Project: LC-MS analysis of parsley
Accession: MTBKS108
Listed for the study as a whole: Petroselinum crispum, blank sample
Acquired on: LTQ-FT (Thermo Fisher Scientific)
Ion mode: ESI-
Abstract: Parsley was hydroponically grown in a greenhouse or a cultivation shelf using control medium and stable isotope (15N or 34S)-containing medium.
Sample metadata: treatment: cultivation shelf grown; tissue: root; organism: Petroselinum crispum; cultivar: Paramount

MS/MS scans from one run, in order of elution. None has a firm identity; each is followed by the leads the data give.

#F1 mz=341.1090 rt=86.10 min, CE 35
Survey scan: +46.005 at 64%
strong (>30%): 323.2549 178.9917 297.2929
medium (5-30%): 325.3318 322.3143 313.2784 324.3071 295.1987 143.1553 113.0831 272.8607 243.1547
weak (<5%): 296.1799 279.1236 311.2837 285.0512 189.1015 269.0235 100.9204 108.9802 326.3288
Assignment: Unknown.

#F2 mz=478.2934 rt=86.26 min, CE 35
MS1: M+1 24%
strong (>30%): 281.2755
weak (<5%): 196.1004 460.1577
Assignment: Ion formula probably C23H45NO7P-. This scan alone may not settle the call.

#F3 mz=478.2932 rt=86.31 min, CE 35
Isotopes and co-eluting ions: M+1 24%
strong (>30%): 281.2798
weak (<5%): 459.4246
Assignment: Ion formula probably C23H45NO7P-. This scan alone may not settle the call.

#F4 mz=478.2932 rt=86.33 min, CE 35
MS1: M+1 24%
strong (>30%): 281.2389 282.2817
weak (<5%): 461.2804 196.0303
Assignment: Ion formula probably C23H45NO7P-. This scan alone may not settle the call.

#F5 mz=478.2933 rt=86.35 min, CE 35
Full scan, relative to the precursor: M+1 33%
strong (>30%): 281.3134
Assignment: Ion formula probably C23H45NO7P-. This scan alone may not settle the call.

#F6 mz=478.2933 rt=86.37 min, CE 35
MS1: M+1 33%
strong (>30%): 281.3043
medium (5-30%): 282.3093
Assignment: Ion formula probably C23H45NO7P-. This scan alone may not settle the call.

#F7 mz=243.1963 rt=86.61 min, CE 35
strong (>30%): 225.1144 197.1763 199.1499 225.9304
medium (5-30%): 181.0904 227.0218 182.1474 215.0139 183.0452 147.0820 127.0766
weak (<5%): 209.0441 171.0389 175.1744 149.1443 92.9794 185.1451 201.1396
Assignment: Ion formula probably C14H27O3-. Much of the strong signal is not assigned to this ion.

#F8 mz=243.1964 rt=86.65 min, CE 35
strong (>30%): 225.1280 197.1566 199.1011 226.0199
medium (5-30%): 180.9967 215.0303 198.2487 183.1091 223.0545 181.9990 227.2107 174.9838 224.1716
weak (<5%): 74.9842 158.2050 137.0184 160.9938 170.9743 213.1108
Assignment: Ion formula probably C14H27O3-. Much of the strong signal is not assigned to this ion.

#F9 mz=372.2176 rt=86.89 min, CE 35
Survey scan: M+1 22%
strong (>30%): 328.2280 [C21H30NO2- (CO2 lost)]
medium (5-30%): 296.3068 313.2272
weak (<5%): 353.2735 354.2620
Assignment: Ion formula probably C22H30NO4-.

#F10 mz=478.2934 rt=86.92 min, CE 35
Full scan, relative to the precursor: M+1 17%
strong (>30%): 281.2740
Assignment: Ion formula probably C23H45NO7P-. This scan alone may not settle the call.

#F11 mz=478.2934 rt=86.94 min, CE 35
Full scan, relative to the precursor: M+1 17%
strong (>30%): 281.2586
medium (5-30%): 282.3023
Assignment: Ion formula probably C23H45NO7P-. This scan alone may not settle the call.

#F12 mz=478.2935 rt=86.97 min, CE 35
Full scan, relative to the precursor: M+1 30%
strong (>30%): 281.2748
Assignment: Ion formula probably C23H45NO7P-. This scan alone may not settle the call.

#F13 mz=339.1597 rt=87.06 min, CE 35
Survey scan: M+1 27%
strong (>30%): 295.1698 [C20H23O2- (CO2 lost)]
medium (5-30%): 311.2619 267.2356 207.1306 321.3425
weak (<5%): 323.3263 182.0720
Assignment: Ion formula probably C21H23O4-.

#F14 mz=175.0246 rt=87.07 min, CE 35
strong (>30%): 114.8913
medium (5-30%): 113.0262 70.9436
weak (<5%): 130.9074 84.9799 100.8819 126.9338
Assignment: Ion formula probably C6H7O6-. This scan alone may not settle the call. Much of the strong signal is not assigned to this ion.

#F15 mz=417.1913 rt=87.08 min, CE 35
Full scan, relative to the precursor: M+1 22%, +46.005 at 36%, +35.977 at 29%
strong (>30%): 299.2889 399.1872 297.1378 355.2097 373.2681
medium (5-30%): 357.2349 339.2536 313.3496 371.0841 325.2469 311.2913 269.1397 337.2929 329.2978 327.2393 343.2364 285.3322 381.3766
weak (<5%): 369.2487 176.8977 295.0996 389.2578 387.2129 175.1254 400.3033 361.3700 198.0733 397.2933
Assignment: Ion formula probably C23H29O7-. Much of the strong signal is not assigned to this ion.

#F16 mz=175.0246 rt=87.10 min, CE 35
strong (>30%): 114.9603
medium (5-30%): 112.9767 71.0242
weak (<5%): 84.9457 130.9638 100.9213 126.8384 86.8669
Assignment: Ion formula probably C6H7O6-. This scan alone may not settle the call. Much of the strong signal is not assigned to this ion.

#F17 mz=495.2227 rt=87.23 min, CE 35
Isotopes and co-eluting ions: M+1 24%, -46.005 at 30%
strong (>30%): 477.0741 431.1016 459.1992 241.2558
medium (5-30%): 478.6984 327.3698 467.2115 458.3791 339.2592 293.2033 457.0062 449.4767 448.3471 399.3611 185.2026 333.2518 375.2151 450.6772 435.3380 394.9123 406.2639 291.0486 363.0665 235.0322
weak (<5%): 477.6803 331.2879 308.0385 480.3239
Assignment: Ion formula probably C25H35O10-. Much of the strong signal is not assigned to this ion.

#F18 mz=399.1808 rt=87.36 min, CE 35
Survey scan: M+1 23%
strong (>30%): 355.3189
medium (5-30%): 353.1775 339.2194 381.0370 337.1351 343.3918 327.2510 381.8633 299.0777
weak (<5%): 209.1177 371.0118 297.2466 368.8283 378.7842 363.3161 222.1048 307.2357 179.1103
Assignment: Ion formula probably C23H27O6-. Much of the strong signal is not assigned to this ion.

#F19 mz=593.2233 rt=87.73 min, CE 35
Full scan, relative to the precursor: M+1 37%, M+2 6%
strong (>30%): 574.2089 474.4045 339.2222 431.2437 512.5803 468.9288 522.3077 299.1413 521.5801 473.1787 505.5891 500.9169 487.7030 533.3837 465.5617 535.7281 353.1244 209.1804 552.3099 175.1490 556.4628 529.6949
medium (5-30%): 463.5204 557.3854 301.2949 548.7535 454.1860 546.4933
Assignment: Ion formula probably C29H37O13-. Much of the strong signal is not assigned to this ion.
